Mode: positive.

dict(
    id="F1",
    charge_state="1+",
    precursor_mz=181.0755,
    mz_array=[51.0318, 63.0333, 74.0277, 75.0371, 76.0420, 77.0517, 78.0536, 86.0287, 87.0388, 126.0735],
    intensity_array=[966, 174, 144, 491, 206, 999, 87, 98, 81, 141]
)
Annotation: Composition C12H9N2+; not identified further. This scan alone may not settle the call. Much of the strong signal is not assigned to this ion. Retention 1.1 min.

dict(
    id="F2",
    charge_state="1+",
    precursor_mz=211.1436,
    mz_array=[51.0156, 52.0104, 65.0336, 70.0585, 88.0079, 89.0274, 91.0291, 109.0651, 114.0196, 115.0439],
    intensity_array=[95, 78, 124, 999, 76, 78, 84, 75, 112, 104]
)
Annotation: Composition C11H19N2O2+; not identified further. This scan alone may not settle the call. Much of the strong signal is not assigned to this ion. Retention 1.2 min.

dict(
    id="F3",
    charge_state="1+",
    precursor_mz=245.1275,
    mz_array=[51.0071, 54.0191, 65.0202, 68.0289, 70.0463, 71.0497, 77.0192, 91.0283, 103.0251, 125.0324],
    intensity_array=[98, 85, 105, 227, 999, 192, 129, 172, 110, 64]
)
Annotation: Best ion formula, uncertain: C14H17N2O2+. This scan alone may not settle the call. Much of the strong signal is not assigned to this ion. Retention 1.3 min.

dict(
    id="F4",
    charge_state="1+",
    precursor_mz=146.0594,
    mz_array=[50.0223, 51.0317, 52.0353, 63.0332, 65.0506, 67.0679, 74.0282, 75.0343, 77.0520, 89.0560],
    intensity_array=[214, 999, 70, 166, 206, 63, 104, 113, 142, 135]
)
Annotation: Composition C9H8NO+; not identified further. This scan alone may not settle the call. Much of the strong signal is not assigned to this ion. Retention 1.1 min.

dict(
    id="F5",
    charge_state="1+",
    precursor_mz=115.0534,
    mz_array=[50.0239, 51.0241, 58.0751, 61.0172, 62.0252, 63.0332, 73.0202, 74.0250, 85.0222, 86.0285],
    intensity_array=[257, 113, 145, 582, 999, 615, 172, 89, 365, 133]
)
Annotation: Best ion formula, uncertain: C9H7+. May be an in-source fragment. Much of the strong signal is not assigned to this ion. Retention 1.1 min.

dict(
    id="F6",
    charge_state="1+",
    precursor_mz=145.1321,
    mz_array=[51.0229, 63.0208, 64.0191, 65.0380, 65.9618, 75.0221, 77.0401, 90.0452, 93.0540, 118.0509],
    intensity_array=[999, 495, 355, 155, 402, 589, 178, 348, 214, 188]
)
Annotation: Unassigned. Retention 0.9 min.

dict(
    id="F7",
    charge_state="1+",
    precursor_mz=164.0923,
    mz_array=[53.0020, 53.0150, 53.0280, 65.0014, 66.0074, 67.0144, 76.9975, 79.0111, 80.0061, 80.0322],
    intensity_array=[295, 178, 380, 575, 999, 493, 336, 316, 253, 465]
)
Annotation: Composition C7H10N5+; not identified further. This scan alone may not settle the call. Much of the strong signal is not assigned to this ion. Retention 0.7 min.

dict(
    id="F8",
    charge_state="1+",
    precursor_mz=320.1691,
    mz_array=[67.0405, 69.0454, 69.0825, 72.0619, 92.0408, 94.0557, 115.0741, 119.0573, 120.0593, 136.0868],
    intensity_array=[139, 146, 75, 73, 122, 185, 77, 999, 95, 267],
    annotation=["", "C3H5N2+", "", "", "", "", "C6H11O2+", "", "", "C7H10N3+"]
)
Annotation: Best ion formula, uncertain: C15H22N5O3+. This scan alone may not settle the call. Retention 1.1 min.

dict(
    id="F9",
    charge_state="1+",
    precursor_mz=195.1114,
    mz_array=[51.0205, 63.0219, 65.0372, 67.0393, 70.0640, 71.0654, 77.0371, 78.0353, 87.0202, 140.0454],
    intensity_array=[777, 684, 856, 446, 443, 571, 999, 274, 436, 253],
    annotation=["", "C5H3+", "C5H5+", "", "C4H8N+", "", "C6H5+", "", "C2H3N2O2+", ""]
)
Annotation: Best ion formula, uncertain: C10H15N2O2+. Retention 1.0 min.

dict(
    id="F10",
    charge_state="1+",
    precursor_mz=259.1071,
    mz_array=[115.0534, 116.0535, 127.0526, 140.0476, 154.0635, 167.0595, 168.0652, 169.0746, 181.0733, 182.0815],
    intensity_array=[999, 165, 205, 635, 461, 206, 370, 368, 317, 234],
    annotation=["C9H7+", "", "C10H7+", "C10H6N+", "C11H8N+", "C11H7N2+", "C8H10NO3+", "C11H9N2+", "", "C9H12NO3+"]
)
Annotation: Ion C14H15N2O3+, likely [M+H]+ of C14H14N2O3; structure open. Retention 1.0 min.

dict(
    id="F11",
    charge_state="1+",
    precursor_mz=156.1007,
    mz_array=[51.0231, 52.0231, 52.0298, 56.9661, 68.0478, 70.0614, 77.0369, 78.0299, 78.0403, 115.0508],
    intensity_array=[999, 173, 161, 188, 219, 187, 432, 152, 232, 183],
    annotation=["C4H3+", "", "", "", "C4H6N+", "", "C6H5+", "", "", ""]
)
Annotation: Ion C8H14NO2+, likely [M+H]+ of C8H13NO2; structure open. Retention 1.0 min.

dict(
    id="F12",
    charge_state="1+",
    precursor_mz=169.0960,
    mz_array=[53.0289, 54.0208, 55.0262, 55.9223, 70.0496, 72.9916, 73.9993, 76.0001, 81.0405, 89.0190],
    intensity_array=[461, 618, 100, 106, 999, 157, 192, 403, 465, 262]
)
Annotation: Best ion formula, uncertain: C8H13N2O2+. This scan alone may not settle the call. Much of the strong signal is not assigned to this ion. Retention 0.7 min.

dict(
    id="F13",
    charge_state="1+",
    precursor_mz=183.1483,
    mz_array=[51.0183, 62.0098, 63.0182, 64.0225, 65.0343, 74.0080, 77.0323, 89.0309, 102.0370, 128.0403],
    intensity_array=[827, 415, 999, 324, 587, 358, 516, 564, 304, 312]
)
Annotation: Best ion formula, uncertain: C10H19N2O+. This scan alone may not settle the call. Much of the strong signal is not assigned to this ion. Retention 1.2 min.

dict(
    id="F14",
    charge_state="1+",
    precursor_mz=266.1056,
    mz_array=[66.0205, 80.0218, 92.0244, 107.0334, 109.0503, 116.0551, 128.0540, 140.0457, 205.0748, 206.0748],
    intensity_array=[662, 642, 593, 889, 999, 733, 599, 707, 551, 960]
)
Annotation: Unassigned. Retention 1.3 min.

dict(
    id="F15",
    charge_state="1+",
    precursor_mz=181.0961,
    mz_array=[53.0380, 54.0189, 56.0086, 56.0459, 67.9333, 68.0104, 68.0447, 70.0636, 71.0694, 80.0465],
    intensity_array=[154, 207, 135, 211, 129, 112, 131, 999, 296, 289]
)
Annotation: Composition C9H13N2O2+; not identified further. This scan alone may not settle the call. Much of the strong signal is not assigned to this ion. Retention 0.6 min.

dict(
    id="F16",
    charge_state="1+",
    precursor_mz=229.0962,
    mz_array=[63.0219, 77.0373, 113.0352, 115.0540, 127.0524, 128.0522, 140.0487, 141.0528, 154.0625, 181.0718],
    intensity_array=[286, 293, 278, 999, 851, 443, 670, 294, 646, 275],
    annotation=["C5H3+", "C6H5+", "C4H5N2O2+", "C9H7+", "C10H7+", "", "C10H6N+", "", "", ""]
)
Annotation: Best ion formula, uncertain: C13H13N2O2+. Another ion of the same compound would help confirm this. Retention 1.0 min.

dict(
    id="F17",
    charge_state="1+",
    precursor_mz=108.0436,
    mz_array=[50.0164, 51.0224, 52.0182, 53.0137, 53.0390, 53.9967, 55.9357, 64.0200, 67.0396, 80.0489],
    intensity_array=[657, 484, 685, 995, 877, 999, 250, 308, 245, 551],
    annotation=["", "C4H3+", "C3H2N+", "", "C4H5+", "C2NO+", "", "", "", "C5H6N+"]
)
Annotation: Ion C6H6NO+, likely [M+H]+ of C6H5NO; structure open. Retention 0.5 min.

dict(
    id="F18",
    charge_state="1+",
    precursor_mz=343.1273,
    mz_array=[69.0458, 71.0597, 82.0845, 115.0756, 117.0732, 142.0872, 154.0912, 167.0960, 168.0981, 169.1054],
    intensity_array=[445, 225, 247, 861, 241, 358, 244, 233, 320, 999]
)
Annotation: Mass differences fit C6H8O6 to 167.0960. Small ions: 142.0872 C7H12NO2+, 71.0597 C3H7N2+, 69.0458 C3H5N2+. Retention 1.1 min.

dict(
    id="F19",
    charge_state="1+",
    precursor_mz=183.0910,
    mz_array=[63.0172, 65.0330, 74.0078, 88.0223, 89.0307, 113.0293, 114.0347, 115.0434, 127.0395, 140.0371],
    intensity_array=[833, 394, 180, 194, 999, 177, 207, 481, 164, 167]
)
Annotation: Best ion formula, uncertain: C12H11N2+. This scan alone may not settle the call. Much of the strong signal is not assigned to this ion. Retention 1.2 min.

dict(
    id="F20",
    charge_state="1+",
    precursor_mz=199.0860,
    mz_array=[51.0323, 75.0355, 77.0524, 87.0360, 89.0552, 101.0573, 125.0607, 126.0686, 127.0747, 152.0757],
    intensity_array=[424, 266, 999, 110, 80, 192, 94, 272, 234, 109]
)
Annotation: Composition C12H11N2O+; not identified further. This scan alone may not settle the call. Much of the strong signal is not assigned to this ion. Retention 1.1 min.

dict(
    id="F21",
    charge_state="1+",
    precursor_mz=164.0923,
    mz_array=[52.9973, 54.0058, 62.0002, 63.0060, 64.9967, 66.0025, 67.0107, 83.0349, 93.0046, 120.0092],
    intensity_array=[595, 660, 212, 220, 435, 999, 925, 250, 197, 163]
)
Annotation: Composition C7H10N5+; not identified further. This scan alone may not settle the call. Much of the strong signal is not assigned to this ion. Retention 1.3 min.

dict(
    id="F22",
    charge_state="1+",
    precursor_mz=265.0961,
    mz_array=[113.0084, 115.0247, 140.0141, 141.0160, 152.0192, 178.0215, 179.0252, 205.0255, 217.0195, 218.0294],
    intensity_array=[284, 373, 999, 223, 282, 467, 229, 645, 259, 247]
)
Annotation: Best ion formula, uncertain: C16H13N2O2+. This scan alone may not settle the call. Much of the strong signal is not assigned to this ion. Retention 1.3 min.

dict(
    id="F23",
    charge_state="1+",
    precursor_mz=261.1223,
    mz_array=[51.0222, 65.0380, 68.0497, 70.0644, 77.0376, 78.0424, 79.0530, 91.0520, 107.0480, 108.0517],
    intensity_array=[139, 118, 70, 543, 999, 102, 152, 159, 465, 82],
    annotation=["C4H3+", "C5H5+", "C4H6N+", "C4H8N+", "C6H5+", "", "C6H7+", "", "C7H7O+", ""]
)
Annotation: Likely cyclo(tyrosyl-prolyl), O=C1NC(Cc2ccc(O)cc2)C(=O)N2CCCC12 or a close isomer (C14H16N2O3, [M+H]+). Retention 1.0 min.
Structure candidates for C14H16N2O3 [M+H]+, most likely first: cyclo(tyrosyl-prolyl), O=C1NC(Cc2ccc(O)cc2)C(=O)N2CCCC12, p=0.90; something else, p=0.10

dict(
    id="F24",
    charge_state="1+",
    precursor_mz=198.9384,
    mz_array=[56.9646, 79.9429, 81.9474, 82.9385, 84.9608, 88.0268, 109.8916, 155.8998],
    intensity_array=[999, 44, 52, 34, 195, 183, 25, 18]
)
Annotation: Reads as inorganic or metal-containing ion. Retention 0.3 min.

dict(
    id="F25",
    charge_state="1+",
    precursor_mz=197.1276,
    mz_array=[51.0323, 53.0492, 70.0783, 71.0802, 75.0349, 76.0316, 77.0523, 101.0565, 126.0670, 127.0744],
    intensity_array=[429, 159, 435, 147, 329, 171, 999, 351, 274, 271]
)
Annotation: Best ion formula, uncertain: C10H17N2O2+. This scan alone may not settle the call. Much of the strong signal is not assigned to this ion. Retention 1.1 min.

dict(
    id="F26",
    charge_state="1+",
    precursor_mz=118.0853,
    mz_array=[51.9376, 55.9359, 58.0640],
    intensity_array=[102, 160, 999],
    annotation=["", "", "C3H8N+"]
)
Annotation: Composition C5H12NO2+; not identified further. Retention 0.3 min.

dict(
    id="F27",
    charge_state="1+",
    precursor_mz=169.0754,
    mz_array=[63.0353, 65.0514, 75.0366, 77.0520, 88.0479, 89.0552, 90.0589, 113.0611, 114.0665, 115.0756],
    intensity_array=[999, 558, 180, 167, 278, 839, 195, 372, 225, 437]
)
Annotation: Composition C11H9N2+; not identified further. This scan alone may not settle the call. Much of the strong signal is not assigned to this ion. Retention 1.1 min.

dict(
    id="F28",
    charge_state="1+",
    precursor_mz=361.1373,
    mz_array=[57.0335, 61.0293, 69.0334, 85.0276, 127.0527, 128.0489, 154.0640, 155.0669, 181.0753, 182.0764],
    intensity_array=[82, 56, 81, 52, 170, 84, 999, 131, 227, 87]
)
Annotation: Ranked ion formulas (unconfirmed): C18H21N2O6+ (score 0.50, explains 86%). If right, neutral C18H20N2O6, [M+H]+. Assuming C18H21N2O6+: main product ions: 181.0753 C12H9N2+, 154.0640 C11H8N+, 128.0489 C9H6N+, 127.0527 C10H7+, 85.0276 C4H5O2+, 69.0334 C4H5O+, 61.0293 C2H5O2+, 57.0335 C3H5O+. Mass differences fit C6H12O6 to 181.0753. Retention 1.0 min.

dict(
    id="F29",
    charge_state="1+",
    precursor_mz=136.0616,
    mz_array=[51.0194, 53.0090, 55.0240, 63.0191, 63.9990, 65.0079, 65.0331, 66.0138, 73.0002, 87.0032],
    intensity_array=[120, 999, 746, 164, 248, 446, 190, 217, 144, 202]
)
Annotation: Best ion formula, uncertain: C5H6N5+. This scan alone may not settle the call. Much of the strong signal is not assigned to this ion. Retention 1.2 min.

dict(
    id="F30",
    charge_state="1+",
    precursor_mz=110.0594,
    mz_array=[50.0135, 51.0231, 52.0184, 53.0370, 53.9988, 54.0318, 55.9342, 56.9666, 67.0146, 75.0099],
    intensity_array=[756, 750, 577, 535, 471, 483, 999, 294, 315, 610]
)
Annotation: Ion C6H8NO+, likely [M+H]+ of C6H7NO; structure open. Retention 0.5 min.

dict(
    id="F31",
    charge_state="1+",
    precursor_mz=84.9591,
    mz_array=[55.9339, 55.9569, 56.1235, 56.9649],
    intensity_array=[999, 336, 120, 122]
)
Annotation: Reads as inorganic or metal-containing ion. Retention 0.3 min.

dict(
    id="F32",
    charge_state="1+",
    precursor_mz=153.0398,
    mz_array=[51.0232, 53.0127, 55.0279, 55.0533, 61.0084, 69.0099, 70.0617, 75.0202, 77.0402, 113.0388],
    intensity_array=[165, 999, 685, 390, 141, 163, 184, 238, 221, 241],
    annotation=["", "C2HN2+", "C2H3N2+", "", "", "", "", "", "", ""]
)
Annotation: Ion C5H5N4O2+, likely [M+H]+ of C5H4N4O2; structure open. Retention 1.0 min.

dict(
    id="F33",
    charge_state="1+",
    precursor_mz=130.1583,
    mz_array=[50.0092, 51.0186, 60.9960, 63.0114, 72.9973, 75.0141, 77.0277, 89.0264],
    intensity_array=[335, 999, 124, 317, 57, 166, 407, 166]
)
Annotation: Best ion formula, uncertain: C8H20N+. Much of the strong signal is not assigned to this ion. Retention 1.1 min.

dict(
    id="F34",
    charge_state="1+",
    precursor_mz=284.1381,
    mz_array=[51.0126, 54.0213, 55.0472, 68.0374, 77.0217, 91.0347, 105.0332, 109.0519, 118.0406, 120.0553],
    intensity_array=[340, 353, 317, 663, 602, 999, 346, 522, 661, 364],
    annotation=["", "", "", "", "", "", "C7H5O+", "", "C6H4N3+", "C6H6N3+"]
)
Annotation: Ion C16H18N3O2+, likely [M+H]+ of C16H17N3O2; structure open. This scan alone may not settle the call. Retention 0.9 min.

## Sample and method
Organism: Antarctic bacteria
Instrument: Agilent QTOF
Medium: M2
Study: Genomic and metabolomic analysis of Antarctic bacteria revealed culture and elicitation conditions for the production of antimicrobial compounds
Tags: Metabolome, Antarctic, Bacteria
MassIVE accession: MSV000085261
